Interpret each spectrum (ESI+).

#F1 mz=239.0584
(73.0470 8) (84.9595 10) (89.0596 7) (107.0520 6) (123.0424 7)
(176.9508 7) (180.0211 19)(C9H7ClNO+ (C2H5NO lost)) (181.9187 6) (206.9551 5) (207.0317 6)(C10H8ClN2O+ (CH4O lost))
(208.9787 7) (209.0659 12) (211.0265 14)(C9H8ClN2O2+ (C2H4 lost)) (222.0317 29)(C11H9ClNO2+ (NH3 lost)) (224.9253 12)
(224.9669 19) (225.0428 100)(C10H10ClN2O2+ (CH2 lost)) (227.0225 30)
-> Tentative composition C11H12ClN2O2+. This spectrum alone may not be enough to confirm it. Estimated probability 0.61. The spectrum may be mixed. Elutes at 6.7 min. Collision energy 32.
Chance of each structure for C11H11ClN2O2 [M+H]+: NC(Cc1c[nH]c2cc(Cl)ccc12)C(=O)O 0.15; NC(Cc1c[nH]c2c(Cl)cccc12)C(=O)O 0.06; 2-amino-3-(4-chloro-1H-indol-3-yl)propanoic acid, NC(Cc1c[nH]c2cccc(Cl)c12)C(=O)O 0.03; 5-chloro-dl-tryptophan, NC(Cc1c[nH]c2ccc(Cl)cc12)C(=O)O 0.03; none of these 0.73

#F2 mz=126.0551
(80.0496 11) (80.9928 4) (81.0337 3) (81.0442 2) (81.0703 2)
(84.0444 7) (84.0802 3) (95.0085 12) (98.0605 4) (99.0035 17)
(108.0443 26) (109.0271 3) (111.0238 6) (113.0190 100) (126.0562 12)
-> Tentative composition C6H8NO2+. Some main peaks are unassigned, so the spectrum may be mixed. The spectrum may be mixed. Elutes at 6.7 min. Collision energy 32.

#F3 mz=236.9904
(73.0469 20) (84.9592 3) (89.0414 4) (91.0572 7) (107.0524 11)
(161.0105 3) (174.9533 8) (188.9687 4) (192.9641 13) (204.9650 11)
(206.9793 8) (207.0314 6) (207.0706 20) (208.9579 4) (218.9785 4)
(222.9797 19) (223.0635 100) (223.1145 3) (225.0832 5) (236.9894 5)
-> Likely siloxane background ion. Estimated probability 0.95. The spectrum may be mixed. Elutes at 6.7 min. Collision energy 32.

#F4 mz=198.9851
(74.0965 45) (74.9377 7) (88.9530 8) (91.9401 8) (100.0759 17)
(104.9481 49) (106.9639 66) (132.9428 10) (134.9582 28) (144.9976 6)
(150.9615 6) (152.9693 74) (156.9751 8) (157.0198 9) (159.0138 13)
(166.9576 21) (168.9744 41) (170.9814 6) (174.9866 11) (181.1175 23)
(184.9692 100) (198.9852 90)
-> Likely inorganic or metal-containing ion. Estimated probability 0.80. The spectrum may be mixed. Elutes at 6.7 min. Collision energy 32.

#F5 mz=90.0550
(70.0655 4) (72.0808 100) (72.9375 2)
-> Tentative composition C3H8NO2+. Some main peaks are unassigned, so the spectrum may be mixed. The spectrum may be mixed. Elutes at 6.7 min. Collision energy 32.

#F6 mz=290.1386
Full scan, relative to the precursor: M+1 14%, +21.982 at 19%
(72.9371 4) (84.9599 5) (105.0333 16)(C7H5O+ benzoyl) (120.8896 4) (124.1126 5)(C8H14N+)
(150.0908 7)(C9H12NO+) (168.1020 95)(C9H14NO2+) (201.1113 6) (203.8815 5) (218.8692 17)
(219.8768 5) (220.8843 5) (290.1379 100)(precursor)
-> [M+H]+ of C16H19NO4, probably Benzoylecgonine, CN1C2CCC1C(C(=O)O)C(OC(=O)c1ccccc1)C2. Another ion of the same compound would help confirm this. Estimated probability 0.86. Elutes at 6.7 min. Collision energy 32.

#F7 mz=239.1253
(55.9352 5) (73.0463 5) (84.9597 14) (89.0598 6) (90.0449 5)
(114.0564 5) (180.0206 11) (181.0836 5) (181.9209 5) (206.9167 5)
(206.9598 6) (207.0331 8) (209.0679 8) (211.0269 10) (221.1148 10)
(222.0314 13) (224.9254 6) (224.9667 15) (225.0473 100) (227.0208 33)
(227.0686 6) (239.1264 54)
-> Likely siloxane background ion. Estimated probability 0.95. The spectrum may be mixed. Elutes at 6.7 min. Collision energy 32.

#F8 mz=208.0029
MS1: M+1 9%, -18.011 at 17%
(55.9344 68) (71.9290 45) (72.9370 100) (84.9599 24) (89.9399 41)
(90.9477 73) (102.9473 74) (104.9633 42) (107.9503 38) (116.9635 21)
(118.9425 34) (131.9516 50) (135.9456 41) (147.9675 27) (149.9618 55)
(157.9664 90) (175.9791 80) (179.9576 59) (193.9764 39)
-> Likely inorganic or metal-containing ion. Estimated probability 0.80. Elutes at 6.7 min. Collision energy 32.

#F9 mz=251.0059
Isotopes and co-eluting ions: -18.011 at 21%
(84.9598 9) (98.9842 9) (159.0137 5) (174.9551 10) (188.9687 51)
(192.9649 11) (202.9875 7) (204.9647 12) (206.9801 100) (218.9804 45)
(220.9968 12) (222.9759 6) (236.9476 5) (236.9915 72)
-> Likely inorganic or metal-containing ion. Estimated probability 0.80. Elutes at 6.7 min. Collision energy 32.

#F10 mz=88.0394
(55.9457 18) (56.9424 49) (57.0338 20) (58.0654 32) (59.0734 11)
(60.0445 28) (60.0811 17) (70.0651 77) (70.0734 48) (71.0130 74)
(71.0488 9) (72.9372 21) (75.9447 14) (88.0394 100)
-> C3H6NO2+; most likely C3H5NO2 as [M+H]+. No structure assigned. The spectrum may be mixed. Elutes at 6.7 min. Collision energy 32.

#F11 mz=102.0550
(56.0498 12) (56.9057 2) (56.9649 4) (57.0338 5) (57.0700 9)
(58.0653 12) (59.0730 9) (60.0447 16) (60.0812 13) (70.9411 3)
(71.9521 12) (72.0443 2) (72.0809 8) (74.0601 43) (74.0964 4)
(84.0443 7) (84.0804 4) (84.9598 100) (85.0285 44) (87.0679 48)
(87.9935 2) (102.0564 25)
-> C4H8NO2+; most likely C4H7NO2 as [M+H]+. No structure assigned. The spectrum may be mixed. Elutes at 6.7 min. Collision energy 32.

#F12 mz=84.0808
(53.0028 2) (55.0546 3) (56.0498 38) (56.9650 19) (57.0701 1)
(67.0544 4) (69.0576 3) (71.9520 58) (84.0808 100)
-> The ion is C5H10N+. The spectrum may be mixed. Elutes at 6.7 min. Collision energy 32.

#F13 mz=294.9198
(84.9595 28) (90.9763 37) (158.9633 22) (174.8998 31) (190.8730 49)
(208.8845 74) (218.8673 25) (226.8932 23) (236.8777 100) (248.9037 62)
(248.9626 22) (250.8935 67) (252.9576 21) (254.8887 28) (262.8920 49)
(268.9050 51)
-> Likely inorganic or metal-containing ion. Estimated probability 0.80. Elutes at 6.7 min. Collision energy 32.

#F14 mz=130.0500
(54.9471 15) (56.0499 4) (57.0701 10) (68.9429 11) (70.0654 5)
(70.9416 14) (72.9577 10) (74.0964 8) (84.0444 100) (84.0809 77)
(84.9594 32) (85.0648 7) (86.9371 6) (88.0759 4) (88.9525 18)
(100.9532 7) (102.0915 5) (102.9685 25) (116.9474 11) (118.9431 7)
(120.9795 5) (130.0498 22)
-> [M+H-H2O]+ of C5H9NO4; best candidate, uncertain: glutamic acid, NC(CCC(=O)O)C(=O)O. The spectrum may be mixed. Elutes at 6.7 min. Collision energy 32.

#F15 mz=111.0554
(55.0544 6)(C4H7+ (CN2O lost)) (67.0540 2) (68.0495 9)(C4H6N+ (HNCO lost)) (69.0701 3) (70.0654 3)
(78.9945 3) (82.0525 11) (83.0491 5) (83.0601 21)(C4H7N2+ (CO lost)) (83.0856 3)
(84.0445 2)(C4H6NO+ (HCN lost)) (84.0804 3) (93.0447 4)(C5H5N2+ (H2O lost)) (93.0695 6) (94.0285 2)(C5H4NO+ (NH3 lost))
(97.0076 3) (111.0552 100)(precursor)
-> C5H7N2O+; most likely C5H6N2O as [M+H]+. No structure assigned. Estimated probability 0.79. The spectrum may be mixed. Elutes at 6.7 min. Collision energy 32.
Chance of each structure for C5H6N2O [M+H]+: Imidazole-4-acetaldehyde, O=CCc1c[nH]cn1 0.25; none of these 0.75

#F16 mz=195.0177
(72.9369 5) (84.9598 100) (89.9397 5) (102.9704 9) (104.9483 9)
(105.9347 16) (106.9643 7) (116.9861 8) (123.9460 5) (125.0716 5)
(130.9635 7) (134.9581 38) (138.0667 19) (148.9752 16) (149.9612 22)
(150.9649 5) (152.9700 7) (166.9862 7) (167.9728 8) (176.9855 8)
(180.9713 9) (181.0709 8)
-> Likely inorganic or metal-containing ion. Estimated probability 0.80. The spectrum may be mixed. Elutes at 6.7 min. Collision energy 32.

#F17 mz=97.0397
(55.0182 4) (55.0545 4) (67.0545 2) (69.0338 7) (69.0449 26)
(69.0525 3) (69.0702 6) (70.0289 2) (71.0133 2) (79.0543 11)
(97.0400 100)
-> C4H5N2O+; most likely C4H4N2O as [M+H]+. No structure assigned. The spectrum may be mixed. Elutes at 6.7 min. Collision energy 32.

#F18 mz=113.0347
(57.0337 1)(C3H5O+ (CN2O lost)) (58.0650 1) (67.0546 2) (68.0500 2) (69.0450 4)(C3H5N2+ (CO2 lost))
(70.0289 18)(C3H4NO+ (HNCO lost)) (71.0495 1) (79.0541 1) (82.0292 2) (85.0278 1)
(85.0759 2) (86.0602 1) (95.0105 1) (95.0240 2)(C4H3N2O+ (H2O lost)) (95.0495 1)
(96.0080 15)(C4H2NO2+ (NH3 lost)) (96.0450 2) (99.0037 3) (113.0351 100)(precursor)
-> [M+H]+ of C4H4N2O2; best candidate, uncertain: Uracil, O=c1cc[nH]c(=O)[nH]1. Estimated probability 0.66. The spectrum may be mixed. Elutes at 6.7 min. Collision energy 32.
Chance of each structure for C4H4N2O2 [M+H]+: Uracil, O=c1cc[nH]c(=O)[nH]1 0.66; none of these 0.34

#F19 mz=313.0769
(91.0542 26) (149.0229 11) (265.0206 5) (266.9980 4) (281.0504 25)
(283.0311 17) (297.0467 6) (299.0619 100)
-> Mass differences fit CH4O to 281.0504. Fragments with one fitting formula: 91.0542 C7H7+. Commonly read as 91.0542 (benzyl or tropylium), though other structures fit. No confident formula. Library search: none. Elutes at 6.7 min. Collision energy 32.

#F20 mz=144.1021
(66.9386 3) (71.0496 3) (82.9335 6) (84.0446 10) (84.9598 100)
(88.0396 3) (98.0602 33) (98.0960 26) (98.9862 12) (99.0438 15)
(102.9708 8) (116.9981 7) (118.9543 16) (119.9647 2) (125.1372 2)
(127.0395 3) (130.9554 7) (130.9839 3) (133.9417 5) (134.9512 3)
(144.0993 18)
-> The ion is C7H14NO2+. The spectrum may be mixed. Elutes at 6.7 min. Collision energy 32.

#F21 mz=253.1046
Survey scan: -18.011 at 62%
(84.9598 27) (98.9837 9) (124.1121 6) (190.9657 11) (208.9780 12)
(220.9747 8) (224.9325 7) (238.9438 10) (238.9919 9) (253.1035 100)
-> Likely inorganic or metal-containing ion. Estimated probability 0.80. Elutes at 6.7 min. Collision energy 32.

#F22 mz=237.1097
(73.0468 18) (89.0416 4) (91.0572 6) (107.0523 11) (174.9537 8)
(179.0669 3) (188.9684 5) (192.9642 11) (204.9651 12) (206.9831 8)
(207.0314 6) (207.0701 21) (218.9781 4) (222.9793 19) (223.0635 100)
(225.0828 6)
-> Likely siloxane background ion. Estimated probability 0.95. The spectrum may be mixed. Elutes at 6.7 min. Collision energy 32.

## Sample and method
Organism or sample type: Homo sapiens
Mass spectrometer: Thermo Q Exactive HF-X Orbitrap
Preparation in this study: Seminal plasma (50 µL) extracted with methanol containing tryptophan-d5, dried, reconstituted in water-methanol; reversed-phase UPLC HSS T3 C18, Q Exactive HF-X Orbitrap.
Run type: standard
Material: NIST SRM 1950 blood plasma
This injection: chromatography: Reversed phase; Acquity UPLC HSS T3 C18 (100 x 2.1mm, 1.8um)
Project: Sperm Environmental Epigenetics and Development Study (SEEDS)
